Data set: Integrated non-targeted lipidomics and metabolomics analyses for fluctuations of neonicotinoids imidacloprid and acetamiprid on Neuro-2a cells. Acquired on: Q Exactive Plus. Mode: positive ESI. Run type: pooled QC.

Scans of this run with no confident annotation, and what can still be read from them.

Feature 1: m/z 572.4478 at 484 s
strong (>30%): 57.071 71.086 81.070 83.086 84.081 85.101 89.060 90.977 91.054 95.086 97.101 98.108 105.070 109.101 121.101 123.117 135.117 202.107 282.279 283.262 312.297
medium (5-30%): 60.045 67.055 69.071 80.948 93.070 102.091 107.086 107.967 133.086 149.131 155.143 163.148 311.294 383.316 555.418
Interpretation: Small ions: 163.148 C12H19+, 155.143 C10H19O+, 135.117 C10H15+, 133.086 C6H13O3+, 109.101 C8H13+, 107.086 C8H11+, 105.070 C8H9+, 102.091 C5H12NO+, 97.101 C7H13+, 95.086 C7H11+, 93.070 C7H9+, 91.054 C7H7+, 89.060 C4H9O2+, 85.101 C6H13+, 84.081 C5H10N+, 83.086 C6H11+, 81.070 C6H9+, 71.086 C5H11+.

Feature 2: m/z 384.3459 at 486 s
strong (>30%): 57.071 [C4H9+] 81.070 [C6H9+] 83.086 [C6H11+] 95.086 [C7H11+] 97.101 [C7H13+] 109.101 [C8H13+] 111.117 [C8H15+] 123.117 135.116 [C10H15+] 303.304 [C22H39+ loss of CH7NO3] 324.325 [C21H42NO+ loss of C2H4O2] 327.077 338.340 [C22H44NO+ loss of CH2O2]
medium (5-30%): 69.070 [C5H9+] 71.086 [C5H11+] 80.948 85.101 [C6H13+] 97.065 [C6H9O+] 98.103 98.109 100.076 [C5H10NO+] 107.085 [C8H11+] 111.080 [C7H11O+] 114.091 [C6H12NO+] 115.087 121.101 125.096 [C8H13O+] 125.132 [C9H17+] 128.106 [C7H14NO+] 139.112 [C9H15O+] 142.122 [C8H16NO+] 149.132 [C11H17+] 163.147 [C12H19+] 177.163 [C13H21+] 321.313 328.081
Interpretation: Composition C23H46NO3+; not identified further. Estimated probability 0.99.

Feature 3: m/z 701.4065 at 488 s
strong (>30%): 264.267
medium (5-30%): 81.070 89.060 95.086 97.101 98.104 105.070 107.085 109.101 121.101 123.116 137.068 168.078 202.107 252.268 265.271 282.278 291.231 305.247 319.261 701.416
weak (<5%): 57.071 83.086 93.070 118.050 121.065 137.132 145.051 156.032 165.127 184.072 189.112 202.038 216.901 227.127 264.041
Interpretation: Best ion formula, uncertain: C42H63KO4P+. This ion alone may not settle the call. Some main peaks are unassigned, so the spectrum may be mixed.

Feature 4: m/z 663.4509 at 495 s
strong (>30%): 439.202 [C26H32O4P+] 495.265 [C30H40O4P+ loss of C12H24]
medium (5-30%): 55.029 383.139 [C22H24O4P+] 440.205 496.268 551.327 [C34H48O4P+ loss of C8H16]
weak (<5%): 57.070 552.332
Interpretation: [M+H]+ of C42H63O4P, probably Tris(2,4-di-tert-butylphenyl)phosphate, CC(C)(C)c1ccc(OP(=O)(Oc2ccc(C(C)(C)C)cc2C(C)(C)C)Oc2ccc(C(C)(C)C)cc2C(C)(C)C)c(C(C)(C)C)c1. Likely class: Organic phosphoric acids and derivatives. Estimated probability 0.82.
Possible structures for C42H63O4P [M+H]+ (probability): 0.82 Tris(2,4-di-tert-butylphenyl)phosphate, CC(C)(C)c1ccc(OP(=O)(Oc2ccc(C(C)(C)C)cc2C(C)(C)C)Oc2ccc(C(C)(C)C)cc2C(C)(C)C)c(C(C)(C)C)c1; 0.18 other

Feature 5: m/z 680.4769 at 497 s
strong (>30%): 495.265 [C30H40O4P+ loss of C12H27N] 551.324
medium (5-30%): 70.065 98.104 115.086 439.202 [C26H32O4P+] 496.268 552.332
weak (<5%): 55.030 86.061 154.082 351.921
Interpretation: Best ion formula, uncertain: C42H67NO4P+. This ion alone may not settle the call. Estimated probability 0.75.

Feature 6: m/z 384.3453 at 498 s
strong (>30%): 83.086 [C6H11+] 97.101 [C7H13+] 324.325 327.077
medium (5-30%): 57.071 [C4H9+] 69.070 [C5H9+] 71.086 [C5H11+] 81.070 [C6H9+] 85.101 [C6H13+] 95.086 [C7H11+] 97.065 [C6H9O+] 98.108 100.076 [C5H10NO+] 107.085 [C8H11+] 109.101 [C8H13+] 111.117 [C8H15+] 114.092 [C6H12NO+] 121.101 123.117 125.132 [C9H17+] 128.107 [C7H14NO+] 135.116 [C10H15+] 137.132 [C10H17+] 149.132 [C11H17+] 163.148 [C12H19+] 303.304 [C22H39+ loss of CH7NO3] 321.314 328.081 338.340
weak (<5%): 93.070 111.080 [C7H11O+] 125.096 [C8H13O+] 139.111 [C9H15O+] 142.122 156.137 177.164
Interpretation: C23H46NO3+; most likely C23H45NO3 as [M+H]+. No structure assigned. Estimated probability 0.70.

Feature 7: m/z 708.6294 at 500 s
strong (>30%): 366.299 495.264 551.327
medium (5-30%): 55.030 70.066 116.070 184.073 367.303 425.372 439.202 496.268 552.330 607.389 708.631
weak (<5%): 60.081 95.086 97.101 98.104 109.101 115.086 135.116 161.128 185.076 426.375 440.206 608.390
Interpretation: Small ions: 116.070 C5H10NO2+, 70.066 C4H8N+.

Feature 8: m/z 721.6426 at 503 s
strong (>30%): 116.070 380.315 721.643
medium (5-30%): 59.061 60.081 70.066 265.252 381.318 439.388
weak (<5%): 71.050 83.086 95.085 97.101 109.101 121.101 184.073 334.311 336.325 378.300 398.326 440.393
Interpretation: Ranked ion formulas (unconfirmed): C44H85N2O5+ (score 0.80, explains 85%). Assuming C44H85N2O5+: main product ions: 439.388 C26H51N2O3+, 380.315 C23H42NO3+, 378.300 C23H40NO3+, 265.252 C18H33O+, 116.070 C5H10NO2+, 70.066 C4H8N+, 60.081 C3H10N+, 59.061 C2H7N2+.

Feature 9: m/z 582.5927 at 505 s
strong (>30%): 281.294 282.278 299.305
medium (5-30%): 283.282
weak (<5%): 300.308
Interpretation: Best ion formula, uncertain: C36H76N3O2+.

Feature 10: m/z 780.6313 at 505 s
strong (>30%): 104.107 [C5H14NO+] 252.143 [C10H22NO6+] 498.376 516.388 [C28H54NO7+]
medium (5-30%): 60.081 [C3H10N+] 81.070 [C6H9+] 86.097 [C5H12N+] 95.086 [C7H11+] 109.101 [C8H13+] 118.086 [C5H12NO2+] 132.102 [C6H14NO2+] 146.981 178.107 [C7H16NO4+] 216.122 [C10H18NO4+] 236.148 [C10H22NO5+] 313.273 [C19H37O3+] 368.351 454.387 [C27H52NO4+] 497.307 498.308 499.380 501.397 515.415 517.391 523.321 524.325
weak (<5%): 83.086 [C6H11+] 85.029 [C4H5O2+] 123.116 127.039 [C6H7O3+] 144.102 237.152 482.381 497.396 500.392 514.412
Interpretation: C46H86NO8+; most likely C46H85NO8 as [M+H]+. No structure assigned. Estimated probability 0.70.

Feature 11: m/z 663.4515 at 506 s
strong (>30%): 439.202 [C26H32O4P+] 495.264 [C30H40O4P+ loss of C12H24]
medium (5-30%): 55.030 136.061 383.139 [C22H24O4P+] 440.205 496.268 551.327 [C34H48O4P+ loss of C8H16]
weak (<5%): 57.070 552.330
Interpretation: [M+H]+ of C42H63O4P, probably Tris(2,4-di-tert-butylphenyl)phosphate, CC(C)(C)c1ccc(OP(=O)(Oc2ccc(C(C)(C)C)cc2C(C)(C)C)Oc2ccc(C(C)(C)C)cc2C(C)(C)C)c(C(C)(C)C)c1. Estimated probability 0.81.
Possible structures for C42H63O4P [M+H]+ (probability): 0.81 Tris(2,4-di-tert-butylphenyl)phosphate, CC(C)(C)c1ccc(OP(=O)(Oc2ccc(C(C)(C)C)cc2C(C)(C)C)Oc2ccc(C(C)(C)C)cc2C(C)(C)C)c(C(C)(C)C)c1; 0.19 other

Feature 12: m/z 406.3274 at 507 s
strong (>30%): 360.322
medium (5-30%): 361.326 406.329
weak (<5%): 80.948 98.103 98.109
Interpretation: Best ion formula, uncertain: C23H45NNaO3+. This scan alone may not settle the call.

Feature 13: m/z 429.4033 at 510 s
strong (>30%): 91.058 116.070 [C5H10NO2+] 167.055 338.340 [C22H44NO+ loss of C3H9NO2] 359.027
medium (5-30%): 57.071 [C4H9+] 69.070 [C5H9+] 70.066 [C4H8N+] 71.086 [C5H11+] 73.047 80.948 81.070 [C6H9+] 83.086 [C6H11+] 85.065 [C5H9O+] 85.101 [C6H13+] 90.977 95.086 [C7H11+] 97.101 [C7H13+] 98.105 109.101 [C8H13+] 111.117 [C8H15+] 114.073 121.101 123.116 129.102 [C6H13N2O+] 135.117 [C10H15+] 139.111 [C9H15O+] 149.132 [C11H17+] 158.081 [C7H12NO3+] 203.127 303.304 [C22H39+ loss of C3H14N2O3] 321.314 339.343 342.995 360.028 370.294
Interpretation: Best ion formula, uncertain: C25H53N2O3+. This scan alone may not settle the call. Estimated probability 0.72.

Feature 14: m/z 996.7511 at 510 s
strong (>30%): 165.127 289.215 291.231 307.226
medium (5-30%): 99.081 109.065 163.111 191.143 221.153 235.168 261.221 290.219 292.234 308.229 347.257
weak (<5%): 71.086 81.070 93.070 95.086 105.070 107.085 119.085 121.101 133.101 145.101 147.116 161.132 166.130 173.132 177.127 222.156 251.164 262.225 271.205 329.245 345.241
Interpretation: Small ions: 165.127 C11H17O+, 109.065 C7H9O+, 99.081 C6H11O+.

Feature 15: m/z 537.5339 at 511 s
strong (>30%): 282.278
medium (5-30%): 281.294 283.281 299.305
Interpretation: Composition C34H69N2O2+; not identified further.

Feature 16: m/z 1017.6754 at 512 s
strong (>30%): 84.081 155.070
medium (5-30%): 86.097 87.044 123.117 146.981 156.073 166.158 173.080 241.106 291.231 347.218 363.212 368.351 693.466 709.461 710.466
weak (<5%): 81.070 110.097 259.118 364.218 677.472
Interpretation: Small ions: 166.158 C11H20N+, 155.070 C8H11O3+, 87.044 C4H7O2+, 86.097 C5H12N+, 84.081 C5H10N+.
